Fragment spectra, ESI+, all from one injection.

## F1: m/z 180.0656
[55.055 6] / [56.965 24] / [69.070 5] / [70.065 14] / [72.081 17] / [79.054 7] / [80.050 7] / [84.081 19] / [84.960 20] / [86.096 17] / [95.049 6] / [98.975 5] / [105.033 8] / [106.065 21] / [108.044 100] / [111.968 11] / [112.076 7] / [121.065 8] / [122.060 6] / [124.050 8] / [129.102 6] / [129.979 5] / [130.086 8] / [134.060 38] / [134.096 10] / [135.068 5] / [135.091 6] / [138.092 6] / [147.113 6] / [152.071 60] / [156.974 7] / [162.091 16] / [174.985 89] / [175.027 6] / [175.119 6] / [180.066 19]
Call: Best ion formula, uncertain: C9H10NO3+. It comes off at 1.0 min.

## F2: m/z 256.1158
[56.965 12] / [70.065 18] C4H8N+ (loss of C6H11NaO5) / [72.081 8] C4H10N+ (loss of C6H9NaO5) / [84.081 12] C5H10N+ (loss of C5H9NaO5) / [84.960 30] / [86.096 8] C5H12N+ (loss of C5H7NaO5) / [89.060 100] C4H9O2+ (loss of C6H10NNaO3) / [100.076 8] C5H10NO+ (loss of C5H9NaO4) / [112.037 6] C3H7NNaO2+ (loss of C7H12O3) / [114.128 12] C7H16N+ (loss of C3H3NaO5) / [133.086 58] / [151.096 6] C6H15O4+ (loss of C4H4NNaO) / [158.117 8] C8H16NO2+ (loss of C2H3NaO3) / [158.928 14] / [160.076 49] C10H10NO+ (loss of H9NaO4) / [161.049 5] / [161.079 9] / [167.068 9] C7H12NaO3+ (loss of C3H7NO2) / [176.938 18] / [177.112 8] C8H17O4+ (loss of C2H2NNaO) / [191.023 11] / [192.102 7] / [194.949 6] / [204.933 17] / [205.038 8] / [209.033 9] / [214.918 8] / [222.944 8] / [227.176 9] / [229.155 5] / [232.928 43] / [233.033 7] / [238.107 24] / [239.149 50] / [250.939 23] / [256.115 74] C10H19NNaO5+ precursor
Call: Best ion formula, uncertain: C10H19NNaO5+. It comes off at 1.1 min.

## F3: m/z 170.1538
[56.965 19] / [69.070 5] C5H9+ (loss of C5H11NO) / [70.065 15] C4H8N+ (loss of C6H12O) / [81.070 5] C6H9+ (loss of C4H11NO) / [84.081 100] C5H10N+ (loss of C5H10O) / [84.960 8] / [86.097 5] C5H12N+ (loss of C5H8O) / [88.953 17] / [124.076 12] / [125.060 6] / [152.070 5] / [159.031 4] / [170.154 19] C10H20NO+ precursor
Call: C10H20NO+; most likely C10H19NO as [M+H]+. No structure assigned. It comes off at 1.1 min.

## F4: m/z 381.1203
[70.065 10] C4H8N+ / [72.081 10] C4H10N+ / [81.034 9] C5H5O+ / [84.081 9] C5H10N+ / [86.097 9] C5H12N+ / [110.071 8] C5H8N3+ / [111.044 7] C6H7O2+ / [114.091 7] C6H12NO+ / [116.070 11] C5H10NO2+ / [120.081 13] C8H10N+ / [136.076 5] C8H10NO+ / [166.086 6] C9H12NO2+ / [173.129 5] C8H17N2O2+ / [176.082 5] C9H10N3O+ / [221.103 7] C10H13N4O2+ (loss of C4H9NaO3S) / [237.123 8] C12H17N2O3+ (loss of C2H5N2NaO2S) / [249.098 6] C11H13N4O3+ (loss of C3H9NaO2S) / [259.141 5] / [284.136 41] C14H19N3NaO2+ (loss of H3NO3S) / [301.163 100] C14H22N4NaO2+ (loss of SO3) / [302.166 6] / [381.119 82] C14H22N4NaO5S+ precursor
Call: Best ion formula, uncertain: C14H22N4NaO5S+. It comes off at 1.1 min.

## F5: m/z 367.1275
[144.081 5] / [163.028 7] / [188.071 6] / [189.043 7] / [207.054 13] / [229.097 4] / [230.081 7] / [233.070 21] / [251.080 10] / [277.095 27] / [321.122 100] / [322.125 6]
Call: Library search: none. Candidate ion formulas, none certain: C12H23N4O7S+ 0.24. Losses from the precursor: CH2O2 to 321.122. By mass alone: 144.081 C10H10N+. It comes off at 1.1 min.

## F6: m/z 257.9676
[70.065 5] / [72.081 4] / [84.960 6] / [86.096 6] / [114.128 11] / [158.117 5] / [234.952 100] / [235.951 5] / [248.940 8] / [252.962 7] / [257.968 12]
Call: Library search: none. No confident formula. It comes off at 1.1 min.

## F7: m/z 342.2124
[59.050 5] C3H7O+ / [70.065 9] / [81.034 5] C5H5O+ / [84.081 5] / [84.960 5] / [86.097 7] / [87.044 28] C4H7O2+ / [89.060 69] C4H9O2+ / [103.039 100] C4H7O3+ / [103.075 8] C5H11O2+ / [131.070 25] C6H11O3+ / [133.086 40] / [147.065 15] C6H11O4+ (loss of C8H21NO4) / [163.097 12] C7H15O4+ (loss of C7H17NO4) / [165.112 4] C7H17O4+ (loss of C7H15NO4) / [175.097 18] C8H15O4+ (loss of C6H17NO4) / [177.112 22] C8H17O4+ (loss of C6H15NO4) / [191.092 11] / [221.013 6] / [235.117 4] / [239.023 27] / [239.086 5] / [251.149 12] C11H23O6+ (loss of C3H9NO2) / [253.110 4] / [257.033 20] / [269.159 14] C11H25O7+ (loss of C3H7NO) / [279.144 12] C12H23O7+ (loss of C2H9NO) / [297.154 68] C12H25O8+ (loss of C2H7N) / [298.159 5] / [301.124 6] / [318.981 14] / [336.988 6] / [342.207 11]
Call: Tentatively CCOC(=O)COCCOCCOCCOCCOCCO or a related isomer (C14H28O8, [M+NH4]+). It comes off at 1.1 min.
Candidates for C14H28O8 [M+NH4]+, with the chance of each: CCOC(=O)COCCOCCOCCOCCOCCO, p=0.42 | something else, p=0.58

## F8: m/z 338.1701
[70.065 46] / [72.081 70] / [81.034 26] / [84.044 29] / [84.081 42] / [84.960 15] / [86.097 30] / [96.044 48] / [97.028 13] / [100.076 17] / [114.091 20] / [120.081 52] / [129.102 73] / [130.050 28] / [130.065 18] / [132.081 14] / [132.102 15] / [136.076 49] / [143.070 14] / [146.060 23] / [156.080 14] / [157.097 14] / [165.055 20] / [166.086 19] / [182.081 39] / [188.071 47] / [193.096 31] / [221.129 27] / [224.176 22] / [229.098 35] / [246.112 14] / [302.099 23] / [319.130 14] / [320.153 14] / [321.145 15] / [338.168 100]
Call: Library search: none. Candidate ion formulas, none certain: C16H24N3O5+ 0.90. Top candidate: [M+H]+ of C16H23N3O5. Assuming C16H24N3O5+: fragments: 321.145 C16H21N2O5+, 246.112 C14H16NO3+, 229.098 C13H13N2O2+, 224.176 C12H22N3O+, 221.129 C12H17N2O2+, 193.096 C10H13N2O2+, 188.071 C11H10NO2+, 182.081 C9H12NO3+, 166.086 C9H12NO2+, 165.055 C9H9O3+, 157.097 C7H13N2O2+, 156.080 C11H10N+, 146.060 C9H8NO+, 143.070 C7H11O3+, 136.076 C8H10NO+, 132.102 C6H14NO2+, 132.081 C9H10N+, 130.065 C9H8N+, 130.050 C5H8NO3+, 129.102 C6H13N2O+, 120.081 C8H10N+, 114.091 C6H12NO+, 100.076 C5H10NO+, 97.028 C5H5O2+, 96.044 C5H6NO+, 86.097 C5H12N+, 84.081 C5H10N+, 84.044 C4H6NO+, 81.034 C5H5O+, 72.081 C4H10N+, 70.065 C4H8N+. Losses from the precursor: NH3 to 321.145. It comes off at 1.1 min.

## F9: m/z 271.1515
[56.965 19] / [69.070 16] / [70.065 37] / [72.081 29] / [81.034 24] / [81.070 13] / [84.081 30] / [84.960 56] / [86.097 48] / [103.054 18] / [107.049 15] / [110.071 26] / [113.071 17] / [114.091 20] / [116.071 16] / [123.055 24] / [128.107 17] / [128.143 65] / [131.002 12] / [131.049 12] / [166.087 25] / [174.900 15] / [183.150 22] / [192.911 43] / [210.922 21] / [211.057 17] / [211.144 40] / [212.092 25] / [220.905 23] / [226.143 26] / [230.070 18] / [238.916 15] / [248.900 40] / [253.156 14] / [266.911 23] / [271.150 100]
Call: Likely inorganic or metal-containing ion. A better scan would help confirm this. It comes off at 1.1 min.

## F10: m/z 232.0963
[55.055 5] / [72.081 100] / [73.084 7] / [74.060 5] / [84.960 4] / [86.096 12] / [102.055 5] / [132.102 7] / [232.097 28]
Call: Best ion formula, uncertain: C13H14NO3+. This ion alone may not settle the call. It comes off at 1.1 min.

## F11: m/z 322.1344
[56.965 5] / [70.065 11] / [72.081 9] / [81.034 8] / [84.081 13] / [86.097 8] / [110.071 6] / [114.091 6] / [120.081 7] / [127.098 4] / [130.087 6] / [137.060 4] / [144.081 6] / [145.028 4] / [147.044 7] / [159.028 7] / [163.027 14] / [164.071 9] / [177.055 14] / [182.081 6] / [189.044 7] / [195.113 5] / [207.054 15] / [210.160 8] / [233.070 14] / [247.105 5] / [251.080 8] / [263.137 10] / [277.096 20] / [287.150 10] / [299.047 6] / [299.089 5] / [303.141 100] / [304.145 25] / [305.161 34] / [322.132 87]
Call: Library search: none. No confident formula. By mass alone: 144.081 C10H10N+, 120.081 C8H10N+, 114.091 C6H12NO+, 110.071 C5H8N3+, 86.097 C5H12N+, 84.081 C5H10N+, 81.034 C5H5O+, 72.081 C4H10N+, 70.065 C4H8N+. It comes off at 1.1 min.

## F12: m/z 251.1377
[56.965 14] / [69.070 7] C5H9+ (loss of C8H10N2O3) / [70.065 17] C4H8N+ (loss of C9H11NO3) / [72.081 14] C4H10N+ (loss of C9H9NO3) / [81.034 5] C5H5O+ (loss of C8H14N2O2) / [84.081 8] C5H10N+ (loss of C8H9NO3) / [84.960 11] / [86.097 18] C5H12N+ (loss of C8H7NO3) / [87.044 7] C4H7O2+ (loss of C9H12N2O) / [88.076 8] C4H10NO+ (loss of C9H9NO2) / [89.060 6] / [102.055 5] C4H8NO2+ (loss of C9H11NO) / [105.102 10] C4H13N2O+ (loss of C9H6O2) / [107.049 5] C7H7O+ (loss of C6H12N2O2) / [120.081 7] C8H10N+ (loss of C5H9NO3) / [121.076 5] C7H9N2+ (loss of C6H10O3) / [122.027 15] / [137.060 10] C8H9O2+ (loss of C5H10N2O) / [138.053 7] / [147.044 100] C9H7O2+ (loss of C4H12N2O) / [148.047 4] / [159.101 5] C8H15O3+ (loss of C5H4N2) / [164.038 8] / [186.112 4] C9H16NO3+ (loss of C4H3N) / [201.006 4] / [204.102 9] C12H14NO2+ (loss of CH5NO) / [205.134 5] C12H17N2O+ (loss of CH2O2) / [206.116 5] / [215.091 5] / [229.037 7] / [232.929 11] / [233.098 10] / [233.127 17] / [234.113 9] C13H16NO3+ (loss of NH3) / [247.048 5] / [251.138 50] C13H19N2O3+ precursor
Call: Best ion formula, uncertain: C13H19N2O3+. A better scan would help confirm this. It comes off at 1.1 min.

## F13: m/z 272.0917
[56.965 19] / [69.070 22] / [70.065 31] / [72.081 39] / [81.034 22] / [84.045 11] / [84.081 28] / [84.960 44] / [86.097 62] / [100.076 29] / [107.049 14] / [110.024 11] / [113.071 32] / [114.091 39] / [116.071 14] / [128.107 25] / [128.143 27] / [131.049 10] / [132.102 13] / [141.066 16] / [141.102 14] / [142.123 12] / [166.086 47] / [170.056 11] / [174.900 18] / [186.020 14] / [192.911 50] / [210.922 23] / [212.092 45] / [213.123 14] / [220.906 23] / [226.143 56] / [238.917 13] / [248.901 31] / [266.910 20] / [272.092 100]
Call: Best ion formula, uncertain: C15H14NO4+. This spectrum alone may not be enough to confirm it. It comes off at 1.1 min.

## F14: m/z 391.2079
[57.070 11] C4H9+ / [70.065 7] C4H8N+ / [71.086 15] C5H11+ / [81.034 5] C5H5O+ / [84.044 7] C4H6NO+ / [84.081 7] C5H10N+ / [86.097 21] C5H12N+ / [89.060 5] C4H9O2+ / [109.005 9] / [116.071 22] C5H10NO2+ / [126.055 4] C6H8NO2+ / [128.071 5] C6H10NO2+ / [132.102 5] C6H14NO2+ / [149.023 100] C8H5O3+ / [153.031 6] / [164.107 15] C10H14NO+ / [167.034 10] C8H7O4+ / [194.081 4] C10H12NO3+ (loss of C7H19NO5) / [194.117 7] C11H16NO2+ (loss of C6H15NO6) / [212.128 12] C11H18NO3+ (loss of C6H13NO5) / [229.155 12] C11H21N2O3+ (loss of C6H10O5) / [230.139 47] C11H20NO4+ (loss of C6H11NO4) / [242.102 4] C11H16NO5+ (loss of C6H15NO3) / [248.149 7] C11H22NO5+ (loss of C6H9NO3) / [307.164 67] C16H23N2O4+ (loss of CH8O4) / [308.168 6] / [337.176 6] C17H25N2O5+ (loss of 3 H2O) / [355.187 60] C17H27N2O6+ (loss of 2 H2O) / [356.190 6] / [373.198 14] C17H29N2O7+ (loss of H2O)
Call: C17H31N2O8+; most likely C17H30N2O8 as [M+H]+. No structure assigned. Likely class: Carboxylic acids and derivatives. A better scan would help confirm this. It comes off at 1.1 min.
Candidates for C17H30N2O8 [M+H]+, with the chance of each: CC(C)CC(NCC(=O)C(O)C(O)C(O)CO)C(=O)N1CCCC1C(=O)O (in silico), p=0.13 | something else, p=0.87

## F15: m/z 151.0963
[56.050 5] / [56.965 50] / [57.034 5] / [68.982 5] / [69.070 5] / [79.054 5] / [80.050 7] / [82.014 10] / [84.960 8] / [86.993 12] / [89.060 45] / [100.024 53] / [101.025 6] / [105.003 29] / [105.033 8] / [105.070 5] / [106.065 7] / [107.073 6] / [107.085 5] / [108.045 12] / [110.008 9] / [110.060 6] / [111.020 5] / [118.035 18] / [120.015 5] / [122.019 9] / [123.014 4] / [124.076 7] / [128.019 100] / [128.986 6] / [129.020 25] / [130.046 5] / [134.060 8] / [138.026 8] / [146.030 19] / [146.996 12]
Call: C6H15O4+; most likely C6H14O4 as [M+H]+. No structure assigned. Much of the strong signal is not assigned to this ion. It comes off at 1.1 min.

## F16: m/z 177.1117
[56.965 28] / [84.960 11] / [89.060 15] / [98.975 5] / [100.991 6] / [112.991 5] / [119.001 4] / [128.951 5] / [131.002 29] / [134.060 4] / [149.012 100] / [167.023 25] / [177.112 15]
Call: Best ion formula, uncertain: C8H17O4+. A better scan would help confirm this. Much of the strong signal is not assigned to this ion. It comes off at 1.1 min.

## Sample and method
Organism or sample type: Homo sapiens
MS platform: Q Exactive
Study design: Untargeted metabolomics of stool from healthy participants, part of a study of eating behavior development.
Clinical group: healthy
Material: stool
Method: C18 RP-UHPLC, Q Exactive, positive mode
Extract: ethanol-water (9:1)
Project: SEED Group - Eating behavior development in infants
